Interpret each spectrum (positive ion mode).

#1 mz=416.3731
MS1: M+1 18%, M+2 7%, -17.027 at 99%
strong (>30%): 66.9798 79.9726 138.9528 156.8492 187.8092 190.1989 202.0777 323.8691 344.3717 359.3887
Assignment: Ion formula probably C24H50NO4+. Some main peaks are unassigned, so the spectrum may be mixed. RT 35.1 min. Collision energy 25.

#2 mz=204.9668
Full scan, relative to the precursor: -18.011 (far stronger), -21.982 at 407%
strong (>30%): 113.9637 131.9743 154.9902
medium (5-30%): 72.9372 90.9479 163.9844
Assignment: Likely inorganic or metal-containing ion. RT 35.2 min. Collision energy 25.

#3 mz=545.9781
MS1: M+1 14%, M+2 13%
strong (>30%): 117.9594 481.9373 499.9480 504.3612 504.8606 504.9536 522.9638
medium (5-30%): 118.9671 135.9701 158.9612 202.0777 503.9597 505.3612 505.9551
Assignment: Likely inorganic or metal-containing ion. RT 35.1 min. Collision energy 25.

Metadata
Organism or sample type: Homo sapiens
Mass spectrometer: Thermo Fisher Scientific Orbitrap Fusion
Study design: The study asks whether maternal vitamin D status relates to neuroactive metabolites in breast milk and in the stool of breastfed infants. Three mother-infant dyads with sufficient and three with deficient maternal serum vitamin D were compared by untargeted LC-MS/MS of milk and stool.
Sample: extract: methanol; material: breast milk; clinical group: maternal vitamin D deficient (25-D <20 ng/mL); vitamin d status: Low; sample source: Maternal Breast Milk MS Ionization
Title: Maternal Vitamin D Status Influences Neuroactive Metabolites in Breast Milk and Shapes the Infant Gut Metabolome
